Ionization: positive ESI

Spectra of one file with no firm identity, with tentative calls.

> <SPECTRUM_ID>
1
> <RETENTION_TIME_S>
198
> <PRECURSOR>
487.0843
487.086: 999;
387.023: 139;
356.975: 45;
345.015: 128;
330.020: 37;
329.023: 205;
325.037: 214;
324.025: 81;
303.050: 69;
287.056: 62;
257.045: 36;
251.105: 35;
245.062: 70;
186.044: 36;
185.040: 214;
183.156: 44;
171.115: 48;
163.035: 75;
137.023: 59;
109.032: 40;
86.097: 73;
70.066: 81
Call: Small ions: 86.097 C5H12N+, 70.066 C4H8N+.

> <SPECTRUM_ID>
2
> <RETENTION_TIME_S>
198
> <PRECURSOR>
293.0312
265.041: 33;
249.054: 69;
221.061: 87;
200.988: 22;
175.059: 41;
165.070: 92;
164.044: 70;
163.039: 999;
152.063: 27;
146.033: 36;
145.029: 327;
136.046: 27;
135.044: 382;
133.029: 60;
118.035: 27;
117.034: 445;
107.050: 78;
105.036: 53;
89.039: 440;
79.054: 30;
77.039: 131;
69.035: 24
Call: Ion formula probably C13H9O8+. Estimated probability 0.57.
Peak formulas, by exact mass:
77.039 C6H5+
89.039 C7H5+
117.034 C8H5O+
133.029 C8H5O2+
145.029 C9H5O2+
163.039 C9H7O3+

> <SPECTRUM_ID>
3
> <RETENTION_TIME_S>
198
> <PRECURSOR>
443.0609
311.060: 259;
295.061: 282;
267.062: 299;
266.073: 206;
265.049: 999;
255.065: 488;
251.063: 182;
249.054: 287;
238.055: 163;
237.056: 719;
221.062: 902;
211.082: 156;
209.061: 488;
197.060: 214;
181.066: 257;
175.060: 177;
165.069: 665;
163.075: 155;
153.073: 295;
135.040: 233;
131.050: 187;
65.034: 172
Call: Ion formula probably C21H15O11+. Estimated probability 0.61.
Peak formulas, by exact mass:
131.050 C9H7O+
181.066 C13H9O+
197.060 C13H9O2+
209.061 C14H9O2+
221.062 C15H9O2+
237.056 C15H9O3+
255.065 C15H11O4+
265.049 C16H9O4+
295.061 C17H11O5+

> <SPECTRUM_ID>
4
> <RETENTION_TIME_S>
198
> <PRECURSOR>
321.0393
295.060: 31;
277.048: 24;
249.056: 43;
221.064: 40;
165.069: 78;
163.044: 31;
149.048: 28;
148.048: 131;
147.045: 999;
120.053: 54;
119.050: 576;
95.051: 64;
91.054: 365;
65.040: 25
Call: Small ions: 95.051 C6H7O+, 91.054 C7H7+.

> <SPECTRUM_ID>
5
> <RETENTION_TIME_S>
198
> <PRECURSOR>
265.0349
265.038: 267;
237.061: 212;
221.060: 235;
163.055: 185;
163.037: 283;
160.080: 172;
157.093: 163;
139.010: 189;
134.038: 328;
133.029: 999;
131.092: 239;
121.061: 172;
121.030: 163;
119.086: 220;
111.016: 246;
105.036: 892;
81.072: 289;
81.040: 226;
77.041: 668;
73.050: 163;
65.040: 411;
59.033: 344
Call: Not annotated.

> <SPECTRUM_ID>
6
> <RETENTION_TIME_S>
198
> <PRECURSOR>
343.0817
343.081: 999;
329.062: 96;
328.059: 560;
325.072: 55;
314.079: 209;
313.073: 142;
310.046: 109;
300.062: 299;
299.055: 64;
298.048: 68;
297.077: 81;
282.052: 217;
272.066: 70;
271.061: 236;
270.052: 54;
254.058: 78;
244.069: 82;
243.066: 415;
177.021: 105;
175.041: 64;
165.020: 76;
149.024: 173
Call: Ion formula probably C18H15O7+. Estimated probability 0.70.
Peak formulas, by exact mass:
149.024 C8H5O3+
165.020 C8H5O4+
175.041 C10H7O3+
177.021 C9H5O4+
243.066 C14H11O4+
254.058 C15H10O4+•
271.061 C15H11O5+
297.077 C17H13O5+
298.048 C16H10O6+•
299.055 C16H11O6+
300.062 C16H12O6+•
313.073 C17H13O6+
314.079 C17H14O6+•
325.072 C18H13O6+
328.059 C17H12O7+•
343.081 C18H15O7+ precursor

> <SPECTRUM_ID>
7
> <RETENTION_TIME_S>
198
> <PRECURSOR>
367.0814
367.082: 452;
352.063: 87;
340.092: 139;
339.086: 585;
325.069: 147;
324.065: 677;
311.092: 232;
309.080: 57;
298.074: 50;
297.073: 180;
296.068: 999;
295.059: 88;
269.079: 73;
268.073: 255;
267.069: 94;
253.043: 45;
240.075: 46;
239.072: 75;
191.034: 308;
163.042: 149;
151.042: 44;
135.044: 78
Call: Ion formula probably C20H15O7+. Estimated probability 0.70.
Peak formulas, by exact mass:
135.044 C8H7O2+
191.034 C10H7O4+
239.072 C15H11O3+
268.073 C16H12O4+•
296.068 C17H12O5+•
309.080 C18H13O5+
311.092 C18H15O5+
324.065 C18H12O6+•
339.086 C19H15O6+
367.082 C20H15O7+ precursor

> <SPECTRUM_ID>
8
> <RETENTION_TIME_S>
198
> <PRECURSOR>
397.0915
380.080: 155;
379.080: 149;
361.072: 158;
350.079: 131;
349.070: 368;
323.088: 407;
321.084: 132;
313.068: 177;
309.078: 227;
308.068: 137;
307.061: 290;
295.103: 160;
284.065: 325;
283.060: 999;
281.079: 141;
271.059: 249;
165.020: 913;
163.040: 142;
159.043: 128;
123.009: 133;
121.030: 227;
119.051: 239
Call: Ion C21H17O8+, likely [M+H]+ of C21H16O8; structure open. Estimated probability 0.73.
Peak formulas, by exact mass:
119.051 C8H7O+
121.030 C7H5O2+
163.040 C9H7O3+
165.020 C8H5O4+
283.060 C16H11O5+
307.061 C18H11O5+
308.068 C18H12O5+•
309.078 C18H13O5+
350.079 C20H14O6+•
361.072 C21H13O6+
